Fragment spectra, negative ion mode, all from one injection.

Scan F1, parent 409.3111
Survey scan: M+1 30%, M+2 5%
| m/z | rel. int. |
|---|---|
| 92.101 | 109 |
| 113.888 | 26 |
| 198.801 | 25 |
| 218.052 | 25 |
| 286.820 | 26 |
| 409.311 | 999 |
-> Tentative composition C28H41O2-. RT = 191 s CE 32.5.

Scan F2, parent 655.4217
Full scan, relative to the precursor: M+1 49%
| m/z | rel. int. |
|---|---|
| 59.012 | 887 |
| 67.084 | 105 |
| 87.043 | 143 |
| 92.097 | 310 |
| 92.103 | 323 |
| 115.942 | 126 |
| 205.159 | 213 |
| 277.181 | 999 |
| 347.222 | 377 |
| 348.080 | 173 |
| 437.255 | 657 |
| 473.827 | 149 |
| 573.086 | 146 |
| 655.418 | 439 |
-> Tentative composition C39H59O8-. This spectrum alone may not be enough to confirm it. RT = 192 s CE 32.5.

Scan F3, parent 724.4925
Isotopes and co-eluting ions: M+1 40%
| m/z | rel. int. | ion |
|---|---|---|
| 63.990 | 119 |  |
| 241.217 | 774 | C15H29O2- |
| 279.795 | 166 |  |
| 303.233 | 999 | C20H31O2- |
-> C40H71NO8P-; most likely C40H72NO8P as [M-H]-. No structure assigned. Class: Glycerophospholipids. Estimated probability 0.82. RT = 198 s CE 32.5.

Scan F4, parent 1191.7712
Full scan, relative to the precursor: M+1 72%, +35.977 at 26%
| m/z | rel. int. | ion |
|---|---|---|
| 83.012 | 280 |  |
| 92.102 | 287 |  |
| 95.012 | 138 |  |
| 104.962 | 66 |  |
| 177.128 | 107 | C12H17O- |
| 205.159 | 356 | C14H21O- |
| 206.975 | 81 |  |
| 217.227 | 70 |  |
| 221.154 | 999 | C14H21O2- |
| 231.174 | 154 | C16H23O- |
| 275.165 | 162 | C17H23O3- |
| 277.181 | 677 | C17H25O3- |
| 315.110 | 89 |  |
| 389.234 | 380 |  |
| 479.264 | 119 | C26H39O8- |
| 533.276 | 298 |  |
| 607.401 | 316 |  |
| 655.423 | 94 |  |
| 697.435 | 366 |  |
| 751.443 | 354 |  |
| 880.002 | 83 |  |
| 915.594 | 399 | C56H83O10- |
| 918.501 | 82 |  |
| 939.991 | 80 |  |
| 959.026 | 81 |  |
| 969.606 | 434 | C59H85O11- |
-> Tentative composition C73H107O13-. Estimated probability 0.57. RT = 198 s CE 32.5.

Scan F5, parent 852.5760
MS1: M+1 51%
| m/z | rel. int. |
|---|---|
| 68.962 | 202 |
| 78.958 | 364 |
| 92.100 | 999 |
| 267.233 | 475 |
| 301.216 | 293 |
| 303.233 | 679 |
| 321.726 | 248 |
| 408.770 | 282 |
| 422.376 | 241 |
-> Tentative composition C47H83NO10P-. RT = 198 s CE 32.5.

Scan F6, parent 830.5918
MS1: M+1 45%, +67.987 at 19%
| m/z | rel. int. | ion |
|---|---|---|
| 59.012 | 108 |  |
| 61.987 | 56 |  |
| 78.958 | 34 |  |
| 87.003 | 23 |  |
| 92.098 | 71 |  |
| 92.104 | 52 |  |
| 168.042 | 61 | C4H11NO4P- |
| 224.070 | 26 |  |
| 267.233 | 124 | C17H31O2- |
| 269.248 | 382 | C17H33O2- |
| 279.233 | 999 | C18H31O2- |
| 281.249 | 149 | C18H33O2- |
| 490.291 | 28 |  |
| 567.059 | 33 |  |
| 651.557 | 30 |  |
| 756.559 | 32 |  |
-> C45H85NO10P-; most likely C43H82NO8P as [M+CH3COO]-. No structure assigned. Class: Glycerophospholipids. Estimated probability 0.89. RT = 202 s CE 32.5.

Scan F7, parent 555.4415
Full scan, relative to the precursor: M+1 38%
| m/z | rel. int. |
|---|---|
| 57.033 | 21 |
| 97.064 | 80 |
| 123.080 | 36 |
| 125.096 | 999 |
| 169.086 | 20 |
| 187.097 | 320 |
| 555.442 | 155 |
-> C36H59O4-; most likely C36H60O4 as [M-H]-. No structure assigned. RT = 203 s CE 32.5.

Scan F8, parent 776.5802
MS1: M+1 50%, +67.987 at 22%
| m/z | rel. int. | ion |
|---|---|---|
| 57.027 | 178 |  |
| 92.099 | 542 |  |
| 253.217 | 999 | C16H29O2- |
| 303.232 | 329 | C20H31O2- |
| 352.775 | 189 |  |
| 575.839 | 214 |  |
-> C42H83NO9P-; most likely C40H80NO7P as [M+CH3COO]-. No structure assigned. Class: Glycerophospholipids. Estimated probability 0.80. RT = 203 s CE 32.5.

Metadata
Source: Homo sapiens
Acquired on: Thermo Q Exactive Orbitrap
Material: cultured CD34+-derived reticulocytes
Method: lipidomics, negative mode
Extract: MeOH:MeCN:H2O (5:3:2)
Study: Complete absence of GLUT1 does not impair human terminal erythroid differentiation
